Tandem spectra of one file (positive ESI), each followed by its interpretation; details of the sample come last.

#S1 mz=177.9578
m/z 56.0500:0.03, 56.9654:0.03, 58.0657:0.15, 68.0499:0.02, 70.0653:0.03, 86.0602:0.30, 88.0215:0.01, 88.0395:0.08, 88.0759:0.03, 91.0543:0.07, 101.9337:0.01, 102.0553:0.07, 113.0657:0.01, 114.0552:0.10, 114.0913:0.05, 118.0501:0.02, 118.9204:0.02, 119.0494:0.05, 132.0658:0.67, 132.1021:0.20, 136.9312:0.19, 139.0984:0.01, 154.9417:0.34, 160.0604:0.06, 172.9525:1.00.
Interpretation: Likely inorganic or metal-containing ion. This scan alone may not settle the call. (p = 0.78). Observed at 1.4 min.

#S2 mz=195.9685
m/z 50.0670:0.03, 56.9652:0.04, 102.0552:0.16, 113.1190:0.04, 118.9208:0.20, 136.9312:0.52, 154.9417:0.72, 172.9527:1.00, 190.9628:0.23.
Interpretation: Likely inorganic or metal-containing ion. (p = 0.80). Observed at 1.4 min.

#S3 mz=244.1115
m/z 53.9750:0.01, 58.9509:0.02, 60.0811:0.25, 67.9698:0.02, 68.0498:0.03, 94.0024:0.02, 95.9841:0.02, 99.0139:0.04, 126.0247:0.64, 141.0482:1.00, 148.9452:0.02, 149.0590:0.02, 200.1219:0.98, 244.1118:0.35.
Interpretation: [M+H]+ of C10H17N3O2S, probably S-methyl-ergothioneine, CSc1ncc(CC(C(=O)[O-])[N+](C)(C)C)[nH]1. Class: Carboxylic acids and derivatives. (p = 0.81). Observed at 1.5 min.
Candidates for C10H17N3O2S [M+H]+, with the chance of each: S-methyl-ergothioneine, CSc1ncc(CC(C(=O)[O-])[N+](C)(C)C)[nH]1, p=0.81; something else, p=0.19
Fragment ions: 60.0811: C3H10N+ protonated trimethylamine; 126.0247: C5H6N2S+•; 141.0482: C6H9N2S+; 200.1219: C9H18N3S+; 244.1118: C10H18N3O2S+ (precursor)

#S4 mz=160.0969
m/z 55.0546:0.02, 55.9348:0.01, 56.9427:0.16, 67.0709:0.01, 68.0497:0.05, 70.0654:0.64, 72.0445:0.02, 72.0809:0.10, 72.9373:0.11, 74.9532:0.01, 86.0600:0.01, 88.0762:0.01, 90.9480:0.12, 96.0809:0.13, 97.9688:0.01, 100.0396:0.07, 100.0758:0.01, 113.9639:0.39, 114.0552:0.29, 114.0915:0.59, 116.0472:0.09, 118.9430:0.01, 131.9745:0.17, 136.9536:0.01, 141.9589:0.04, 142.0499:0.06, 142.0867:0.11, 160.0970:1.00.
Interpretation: Ion C7H14NO3+, likely [M+H]+ of C7H13NO3; structure open. (p = 0.89). Observed at 1.5 min.
Candidates for C7H13NO3 [M+H]+, with the chance of each: Medicanine, O=C(O)C1CCN1CCCO, p=0.42; 1-(2-hydroxyethyl)pyrrolidine-2-carboxylic acid, O=C(O)C1CCCN1CCO, p=0.06; 1-(1-hydroxyethyl)pyrrolidine-2-carboxylic acid, CC(O)N1CCCC1C(=O)O, p=0.05; something else, p=0.47
Fragment ions: 68.0497: C4H6N+; 70.0654: C4H8N+; 72.0809: C4H10N+; 96.0809: C6H10N+; 100.0396: C4H6NO2+; 114.0552: C5H8NO2+; 114.0915: C6H12NO+; 142.0867: C7H12NO2+; 160.0970: C7H14NO3+ (precursor)

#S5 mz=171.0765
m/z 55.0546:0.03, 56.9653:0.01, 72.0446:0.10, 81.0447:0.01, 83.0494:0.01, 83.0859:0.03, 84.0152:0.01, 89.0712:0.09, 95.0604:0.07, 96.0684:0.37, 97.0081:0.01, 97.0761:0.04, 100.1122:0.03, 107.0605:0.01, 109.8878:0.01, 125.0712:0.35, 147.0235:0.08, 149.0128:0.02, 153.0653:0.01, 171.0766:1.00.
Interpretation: Tentatively 1-methyl-5-imidazolelactic acid, Cn1cncc1CC(O)C(=O)O (C7H10N2O3, [M+H]+). Class: Azoles. (p = 0.61). Observed at 1.5 min.
Candidates for C7H10N2O3 [M+H]+, with the chance of each: 1-methyl-5-imidazolelactic acid, Cn1cncc1CC(O)C(=O)O, p=0.61; 2-hydroxy-3-(1-methylimidazol-4-yl)propanoic acid, Cn1cnc(CC(O)C(=O)O)c1, p=0.07; something else, p=0.32
Fragment ions: 55.0546: C4H7+; 72.0446: C3H6NO+; 83.0859: C6H11+; 89.0712: C3H9N2O+; 95.0604: C5H7N2+; 97.0761: C5H9N2+; 125.0712: C6H9N2O+; 171.0766: C7H11N2O3+ (precursor)

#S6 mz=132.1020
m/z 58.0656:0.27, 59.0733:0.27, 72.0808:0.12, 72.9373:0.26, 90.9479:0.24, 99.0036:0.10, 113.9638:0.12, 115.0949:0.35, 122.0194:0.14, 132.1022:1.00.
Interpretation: Composition C6H14NO2+; not identified further. This scan alone may not settle the call. Observed at 1.5 min.

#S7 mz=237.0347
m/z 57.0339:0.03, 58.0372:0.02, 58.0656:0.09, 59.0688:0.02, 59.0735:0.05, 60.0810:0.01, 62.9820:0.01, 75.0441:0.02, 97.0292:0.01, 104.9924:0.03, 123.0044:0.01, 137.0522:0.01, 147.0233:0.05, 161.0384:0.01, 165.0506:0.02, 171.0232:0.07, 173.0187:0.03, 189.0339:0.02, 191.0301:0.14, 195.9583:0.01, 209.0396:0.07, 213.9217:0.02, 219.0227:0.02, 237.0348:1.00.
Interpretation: Precursor loses CO to 209.0396, CH2O2 to 191.0301, CH2O2 + H2O to 173.0187, C5H8O4 to 104.9924. Fragments with one fitting formula: 57.0339 C3H5O+. No formula scored well. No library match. Observed at 1.5 min.

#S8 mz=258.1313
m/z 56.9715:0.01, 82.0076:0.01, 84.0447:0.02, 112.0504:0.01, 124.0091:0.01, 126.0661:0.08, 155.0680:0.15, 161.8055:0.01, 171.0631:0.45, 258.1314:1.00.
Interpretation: Composition C10H21NNaO5+; not identified further. This scan alone may not settle the call. (p = 0.91). Observed at 1.5 min.
Fragment ions: 155.0680: C6H12NaO3+; 171.0631: C6H12NaO4+; 258.1314: C10H21NNaO5+ (precursor)

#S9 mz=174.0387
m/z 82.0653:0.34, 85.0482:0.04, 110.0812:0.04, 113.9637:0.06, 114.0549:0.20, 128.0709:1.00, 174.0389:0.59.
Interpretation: Composition C5H5N5NaO+; not identified further. This ion alone may not settle the call. Much of the strong signal is not assigned to this ion. Observed at 1.5 min.

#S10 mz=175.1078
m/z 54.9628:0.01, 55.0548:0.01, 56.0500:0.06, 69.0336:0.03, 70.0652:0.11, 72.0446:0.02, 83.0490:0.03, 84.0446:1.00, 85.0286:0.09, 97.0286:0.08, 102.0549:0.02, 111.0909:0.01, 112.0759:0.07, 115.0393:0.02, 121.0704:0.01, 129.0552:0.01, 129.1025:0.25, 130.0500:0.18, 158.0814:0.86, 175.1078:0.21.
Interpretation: [M+H]+ of C7H14N2O3, probably Theanine, CCNC(=O)CCC(N)C(=O)O. Class: Carboxylic acids and derivatives. (p = 0.88). Observed at 1.5 min.
Candidates for C7H14N2O3 [M+H]+, with the chance of each: Theanine, CCNC(=O)CCC(N)C(=O)O, p=0.88; something else, p=0.12
Fragment ions: 56.0500: C3H6N+; 70.0652: C4H8N+; 84.0446: C4H6NO+; 85.0286: C4H5O2+; 97.0286: C5H5O2+; 112.0759: C6H10NO+; 129.1025: C6H13N2O+; 130.0500: C5H8NO3+; 158.0814: C7H12NO3+; 175.1078: C7H15N2O3+ (precursor)

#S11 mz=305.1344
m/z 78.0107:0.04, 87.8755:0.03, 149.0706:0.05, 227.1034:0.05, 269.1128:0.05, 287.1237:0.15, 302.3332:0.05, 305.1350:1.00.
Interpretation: Ion C12H21N2O7+, likely [M+H]+ of C12H20N2O7; structure open. (p = 0.72). Observed at 1.5 min.
Candidates for C12H20N2O7 [M+H]+, with the chance of each: Deoxyfructosazine, OCC(O)C(O)Cc1cnc(C(O)C(O)C(O)CO)cn1, p=0.31; OCC(O)C(O)Cc1cncc(C(O)C(O)C(O)CO)n1, p=0.18; something else, p=0.51
Fragment ions: 149.0706: C8H9N2O+; 227.1034: C10H15N2O4+; 269.1128: C12H17N2O5+; 287.1237: C12H19N2O6+; 305.1350: C12H21N2O7+ (precursor)

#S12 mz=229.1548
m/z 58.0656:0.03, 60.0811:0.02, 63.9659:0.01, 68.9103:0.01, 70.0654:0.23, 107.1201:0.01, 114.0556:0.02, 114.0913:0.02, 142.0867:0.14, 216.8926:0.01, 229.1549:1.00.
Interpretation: [M]+ of C11H21N2O3; a weak lead is Tmap, CC(C(=O)N1CCCC1C(=O)[O-])[N+](C)(C)C or something close to it. Class: Carboxylic acids and derivatives. (p = 0.51). Observed at 1.5 min.
Candidates for C11H20N2O3 [M]+, with the chance of each: Tmap, CC(C(=O)N1CCCC1C(=O)[O-])[N+](C)(C)C, p=0.44; something else, p=0.56
Fragment ions: 58.0656: C3H8N+; 60.0811: C3H10N+; 70.0654: C4H8N+; 114.0556: C5H8NO2+; 114.0913: C6H12NO+; 142.0867: C7H12NO2+; 229.1549: C11H21N2O3+ (precursor)

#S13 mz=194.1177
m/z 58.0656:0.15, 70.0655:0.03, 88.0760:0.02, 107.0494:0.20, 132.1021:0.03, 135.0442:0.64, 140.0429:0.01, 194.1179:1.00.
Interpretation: [M]+ of C11H16NO2; a weak lead is (4-carboxyphenyl)methyl-trimethylazanium, C[N+](C)(C)Cc1ccc(C(=O)O)cc1 or something close to it. (p = 0.52). Observed at 1.5 min.
Candidates for C11H16NO2 [M]+, with the chance of each: (4-carboxyphenyl)methyl-trimethylazanium, C[N+](C)(C)Cc1ccc(C(=O)O)cc1, p=0.35; (3-carboxyphenyl)methyl-trimethylazanium, C[N+](C)(C)Cc1cccc(C(=O)O)c1, p=0.06; something else, p=0.59
Fragment ions: 58.0656: C3H8N+; 70.0655: C4H8N+; 107.0494: C7H7O+; 135.0442: C8H7O2+; 194.1179: C11H16NO2+ (precursor)

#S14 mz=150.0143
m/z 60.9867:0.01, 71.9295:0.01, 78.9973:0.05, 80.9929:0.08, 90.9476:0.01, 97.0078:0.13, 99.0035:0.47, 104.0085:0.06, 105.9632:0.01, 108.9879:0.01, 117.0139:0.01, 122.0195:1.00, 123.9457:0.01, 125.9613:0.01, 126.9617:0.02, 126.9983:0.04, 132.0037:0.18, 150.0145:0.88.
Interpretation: Precursor loses H2O to 132.0037, CO to 122.0195. No formula scored well. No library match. Observed at 1.8 min.

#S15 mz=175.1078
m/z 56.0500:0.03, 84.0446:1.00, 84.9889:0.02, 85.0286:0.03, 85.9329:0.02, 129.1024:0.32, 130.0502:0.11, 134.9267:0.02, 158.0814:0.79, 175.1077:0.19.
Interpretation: [M+H]+ of C7H14N2O3, probably Theanine, CCNC(=O)CCC(N)C(=O)O. Class: Carboxylic acids and derivatives. (p = 0.88). Observed at 2.2 min.
Candidates for C7H14N2O3 [M+H]+, with the chance of each: Theanine, CCNC(=O)CCC(N)C(=O)O, p=0.88; something else, p=0.12
Fragment ions: 84.0446: C4H6NO+; 129.1024: C6H13N2O+; 130.0502: C5H8NO3+; 158.0814: C7H12NO3+; 175.1077: C7H15N2O3+ (precursor)

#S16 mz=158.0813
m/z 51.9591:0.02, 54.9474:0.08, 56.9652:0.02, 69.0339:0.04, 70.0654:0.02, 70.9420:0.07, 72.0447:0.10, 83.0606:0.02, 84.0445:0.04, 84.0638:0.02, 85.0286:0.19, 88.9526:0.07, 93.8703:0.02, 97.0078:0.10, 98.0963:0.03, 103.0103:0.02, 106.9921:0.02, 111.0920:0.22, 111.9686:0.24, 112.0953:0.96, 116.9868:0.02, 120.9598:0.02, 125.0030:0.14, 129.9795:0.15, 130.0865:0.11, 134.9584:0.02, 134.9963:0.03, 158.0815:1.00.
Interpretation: Composition C7H12NO3+; not identified further. This scan alone may not settle the call. Observed at 2.2 min.

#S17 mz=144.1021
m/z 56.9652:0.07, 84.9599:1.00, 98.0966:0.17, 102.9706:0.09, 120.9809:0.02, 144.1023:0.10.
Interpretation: Composition C7H14NO2+; not identified further. Much of the strong signal is not assigned to this ion. Observed at 2.2 min.

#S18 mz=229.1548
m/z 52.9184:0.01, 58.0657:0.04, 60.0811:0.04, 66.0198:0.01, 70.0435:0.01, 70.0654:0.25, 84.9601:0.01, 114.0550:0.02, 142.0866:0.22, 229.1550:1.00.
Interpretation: [M]+ of C11H21N2O3; a weak lead is Tmap, CC(C(=O)N1CCCC1C(=O)[O-])[N+](C)(C)C or something close to it. Class: Carboxylic acids and derivatives. (p = 0.51). Observed at 2.3 min.
Candidates for C11H20N2O3 [M]+, with the chance of each: Tmap, CC(C(=O)N1CCCC1C(=O)[O-])[N+](C)(C)C, p=0.40; something else, p=0.60
Fragment ions: 58.0657: C3H8N+; 60.0811: C3H10N+; 70.0654: C4H8N+; 114.0550: C5H8NO2+; 142.0866: C7H12NO2+; 229.1550: C11H21N2O3+ (precursor)

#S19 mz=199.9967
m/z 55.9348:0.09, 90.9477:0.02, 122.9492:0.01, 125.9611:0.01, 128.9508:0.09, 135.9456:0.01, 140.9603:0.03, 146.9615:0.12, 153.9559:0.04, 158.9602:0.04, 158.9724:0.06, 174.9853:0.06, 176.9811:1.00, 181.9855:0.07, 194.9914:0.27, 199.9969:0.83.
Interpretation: Likely inorganic or metal-containing ion. (p = 0.80). Observed at 2.4 min.

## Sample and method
Species: Camellia sinensis
MS platform: Thermo Q-Exactive Focus
Study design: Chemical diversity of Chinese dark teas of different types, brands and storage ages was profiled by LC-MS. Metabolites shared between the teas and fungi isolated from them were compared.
Time: 6 years storage
Material: dark tea leaves
Factory: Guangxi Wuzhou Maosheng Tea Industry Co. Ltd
Treatment: Liubao tea
Project: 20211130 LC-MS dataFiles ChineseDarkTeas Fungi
